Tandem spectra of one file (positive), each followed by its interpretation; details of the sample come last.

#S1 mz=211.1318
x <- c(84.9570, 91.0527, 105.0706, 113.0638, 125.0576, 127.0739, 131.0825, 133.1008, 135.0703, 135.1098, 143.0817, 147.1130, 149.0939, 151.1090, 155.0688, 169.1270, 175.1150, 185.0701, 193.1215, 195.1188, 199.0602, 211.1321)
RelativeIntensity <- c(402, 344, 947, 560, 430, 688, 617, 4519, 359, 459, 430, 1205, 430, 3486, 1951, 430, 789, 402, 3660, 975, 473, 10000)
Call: Precursor loses H2O to 193.1215, C4H8 to 155.0688. The ion is C12H19O3+. A better scan would help confirm this. (p = 0.98). Retention 2.6 min.
Structure candidates for C12H18O3 [M+H]+, most likely first: Jasmonic acid, CCC=CCC1C(=O)CCC1CC(=O)O, p=0.09; Botryosphaerinone, CCC=CCC1CC(=O)CC1CC(=O)O, p=0.03; none of these, p=0.88

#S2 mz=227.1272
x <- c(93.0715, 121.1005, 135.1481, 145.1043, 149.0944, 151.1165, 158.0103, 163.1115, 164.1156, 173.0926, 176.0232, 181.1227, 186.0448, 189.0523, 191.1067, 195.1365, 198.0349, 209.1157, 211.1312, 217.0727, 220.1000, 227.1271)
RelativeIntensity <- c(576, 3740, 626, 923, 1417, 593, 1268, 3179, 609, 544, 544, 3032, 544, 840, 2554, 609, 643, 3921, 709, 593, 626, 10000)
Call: Precursor loses H2O to 209.1157, 2 H2O to 191.1067, CH2O2 + H2O to 163.1115. Fragments: 209.1157 C12H17O3+, 191.1067 C12H15O2+, 163.1115 C11H15O+, 121.1005 C9H13+. Likely formula C12H18O4 ([M+H]+, ion C12H19O4+). Retention 2.6 min.

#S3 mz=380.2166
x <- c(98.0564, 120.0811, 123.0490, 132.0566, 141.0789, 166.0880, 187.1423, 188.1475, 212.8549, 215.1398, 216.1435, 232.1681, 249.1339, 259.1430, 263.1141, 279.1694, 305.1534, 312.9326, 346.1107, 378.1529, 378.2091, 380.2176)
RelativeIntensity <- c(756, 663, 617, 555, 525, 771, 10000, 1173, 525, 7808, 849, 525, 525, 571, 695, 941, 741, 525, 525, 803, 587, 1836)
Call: Tentative composition C19H30N3O5+. A better scan would help confirm this. Retention 2.7 min.

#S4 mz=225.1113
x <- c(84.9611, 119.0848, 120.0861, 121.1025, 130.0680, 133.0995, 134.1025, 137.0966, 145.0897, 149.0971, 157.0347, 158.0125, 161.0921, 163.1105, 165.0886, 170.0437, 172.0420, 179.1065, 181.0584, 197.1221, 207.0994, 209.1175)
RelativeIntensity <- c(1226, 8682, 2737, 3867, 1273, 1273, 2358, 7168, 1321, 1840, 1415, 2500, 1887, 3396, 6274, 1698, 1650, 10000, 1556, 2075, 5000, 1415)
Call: Precursor loses H2O to 207.0994, CH2O2 to 179.1065. Fragment formulas: 179.1065 C11H15O2+, 163.1105 C11H15O+, 119.0848 C9H11+. Tentative composition C12H17O4+. Retention 2.7 min.

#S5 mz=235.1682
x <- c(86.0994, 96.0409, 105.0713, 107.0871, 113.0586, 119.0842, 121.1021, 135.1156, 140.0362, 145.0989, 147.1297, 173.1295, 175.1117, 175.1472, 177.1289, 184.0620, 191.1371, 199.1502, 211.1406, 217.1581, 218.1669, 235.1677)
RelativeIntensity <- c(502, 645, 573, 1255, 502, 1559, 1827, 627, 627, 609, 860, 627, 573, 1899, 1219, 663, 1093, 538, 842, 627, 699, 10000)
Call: Precursor loses H2O to 217.1581, C2H4O2 to 175.1472. Fragments: 175.1472 C13H19+, 135.1156 C10H15+, 119.0842 C9H11+. The ion is C15H23O2+. Retention 2.5 min.

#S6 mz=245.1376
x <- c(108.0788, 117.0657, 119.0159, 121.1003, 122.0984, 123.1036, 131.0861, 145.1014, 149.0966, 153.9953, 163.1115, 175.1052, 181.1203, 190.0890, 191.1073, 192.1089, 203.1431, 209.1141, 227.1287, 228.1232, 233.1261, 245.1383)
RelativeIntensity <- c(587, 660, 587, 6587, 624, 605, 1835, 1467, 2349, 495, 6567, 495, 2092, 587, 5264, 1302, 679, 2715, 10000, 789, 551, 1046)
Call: Precursor loses CH2O2 + H2O to 181.1203. The ion is C12H21O5+. Another ion of the same compound would help confirm this. Retention 2.6 min.

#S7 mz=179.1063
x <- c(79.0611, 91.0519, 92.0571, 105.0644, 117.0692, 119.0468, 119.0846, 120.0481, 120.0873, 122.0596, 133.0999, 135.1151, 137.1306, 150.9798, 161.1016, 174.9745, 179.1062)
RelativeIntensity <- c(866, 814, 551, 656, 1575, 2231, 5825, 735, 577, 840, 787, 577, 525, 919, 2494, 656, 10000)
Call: Precursor loses CH2O2 to 133.0999, C2H4O2 to 119.0846. Peaks explained: 133.0999 C10H13+, 119.0846 C9H11+, 117.0692 C9H9+. Likely formula C11H14O2 ([M+H]+, ion C11H15O2+). Retention 2.7 min.

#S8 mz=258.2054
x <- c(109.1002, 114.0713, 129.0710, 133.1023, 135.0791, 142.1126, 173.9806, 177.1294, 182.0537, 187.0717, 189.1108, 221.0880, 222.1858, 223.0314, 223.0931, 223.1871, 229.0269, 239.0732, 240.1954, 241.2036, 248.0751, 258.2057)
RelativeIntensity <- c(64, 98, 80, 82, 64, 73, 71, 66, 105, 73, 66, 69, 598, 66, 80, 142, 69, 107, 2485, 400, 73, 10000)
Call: Precursor loses H2O to 240.1954. Likely formula C14H27NO3 ([M+H]+, ion C14H28NO3+). A better scan would help confirm this. (p = 0.74). Retention 2.5 min.

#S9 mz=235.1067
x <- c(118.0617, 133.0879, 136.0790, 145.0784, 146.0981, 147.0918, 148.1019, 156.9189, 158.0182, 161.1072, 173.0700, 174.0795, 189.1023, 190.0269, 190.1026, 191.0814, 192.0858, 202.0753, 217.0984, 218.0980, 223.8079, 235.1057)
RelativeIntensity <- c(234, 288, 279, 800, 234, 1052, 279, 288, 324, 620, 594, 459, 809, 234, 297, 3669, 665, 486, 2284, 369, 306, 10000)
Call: Precursor loses C2H2O3 to 161.1072. The ion is C12H15N2O3+. A better scan would help confirm this. (p = 0.91). Retention 2.8 min.

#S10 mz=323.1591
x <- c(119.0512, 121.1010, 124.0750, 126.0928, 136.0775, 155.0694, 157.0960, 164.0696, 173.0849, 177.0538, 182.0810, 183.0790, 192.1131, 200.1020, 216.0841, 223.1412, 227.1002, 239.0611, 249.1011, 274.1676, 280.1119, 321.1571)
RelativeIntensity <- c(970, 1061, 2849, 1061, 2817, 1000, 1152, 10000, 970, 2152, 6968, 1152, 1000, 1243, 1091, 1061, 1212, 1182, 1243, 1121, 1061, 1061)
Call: Fragment formulas: 182.0810 C9H12NO3+, 164.0696 C9H10NO2+. Tentative composition C16H23N2O5+. (p = 0.57). Retention 2.8 min.

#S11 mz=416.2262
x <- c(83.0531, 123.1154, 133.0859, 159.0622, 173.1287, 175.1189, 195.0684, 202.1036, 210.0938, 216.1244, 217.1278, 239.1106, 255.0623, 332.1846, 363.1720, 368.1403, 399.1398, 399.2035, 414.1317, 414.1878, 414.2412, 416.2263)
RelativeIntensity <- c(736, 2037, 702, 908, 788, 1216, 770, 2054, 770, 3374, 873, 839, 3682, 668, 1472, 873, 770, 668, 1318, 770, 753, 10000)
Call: By mass alone: 133.0859 C6H13O3+. Possible markers: 133.0859 (polyethylene glycol unit). Retention 2.5 min.

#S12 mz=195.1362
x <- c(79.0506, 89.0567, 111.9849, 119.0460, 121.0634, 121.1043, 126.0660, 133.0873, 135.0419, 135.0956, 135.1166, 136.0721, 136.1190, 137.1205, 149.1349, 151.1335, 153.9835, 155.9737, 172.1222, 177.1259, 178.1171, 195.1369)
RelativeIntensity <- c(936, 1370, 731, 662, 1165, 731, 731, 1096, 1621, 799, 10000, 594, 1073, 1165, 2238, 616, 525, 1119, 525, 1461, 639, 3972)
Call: Precursor loses H2O to 177.1259. By mass alone: 135.1166 C10H15+, 126.0660 C5H8N3O+. Retention 2.6 min.

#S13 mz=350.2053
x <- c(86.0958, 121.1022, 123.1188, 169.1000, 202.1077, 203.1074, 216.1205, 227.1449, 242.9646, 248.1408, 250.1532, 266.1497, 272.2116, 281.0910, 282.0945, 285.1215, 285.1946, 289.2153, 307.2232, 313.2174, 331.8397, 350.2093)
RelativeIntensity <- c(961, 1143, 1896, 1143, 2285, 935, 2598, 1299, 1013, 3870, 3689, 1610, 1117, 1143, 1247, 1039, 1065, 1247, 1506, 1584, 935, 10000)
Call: By mass alone: 169.1000 C13H13+, 86.0958 C5H12N+. Possible markers: 86.0958 (leucine or isoleucine immonium). Retention 2.7 min.

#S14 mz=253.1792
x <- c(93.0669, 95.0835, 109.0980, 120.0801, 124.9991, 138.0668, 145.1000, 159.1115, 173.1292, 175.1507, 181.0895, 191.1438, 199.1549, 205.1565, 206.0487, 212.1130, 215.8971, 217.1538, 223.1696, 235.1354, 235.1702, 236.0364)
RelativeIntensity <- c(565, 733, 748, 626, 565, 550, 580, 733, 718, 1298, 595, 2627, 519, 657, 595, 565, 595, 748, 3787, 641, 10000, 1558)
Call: The ion is C15H25O3+. Retention 2.5 min.

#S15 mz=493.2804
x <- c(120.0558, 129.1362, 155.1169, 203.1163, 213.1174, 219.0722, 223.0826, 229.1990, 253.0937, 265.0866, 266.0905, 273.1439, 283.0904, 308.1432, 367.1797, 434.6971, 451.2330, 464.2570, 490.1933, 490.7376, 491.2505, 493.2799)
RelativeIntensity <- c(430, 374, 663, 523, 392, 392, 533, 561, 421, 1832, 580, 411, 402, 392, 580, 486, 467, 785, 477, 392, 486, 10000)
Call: Precursor loses C3H6 to 451.2330. By mass alone: 155.1169 C8H15N2O+. Retention 2.5 min.

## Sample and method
Organism or sample type: Mus musculus
Mass spectrometer: maXis
Health: autism spectrum disorder model
Study: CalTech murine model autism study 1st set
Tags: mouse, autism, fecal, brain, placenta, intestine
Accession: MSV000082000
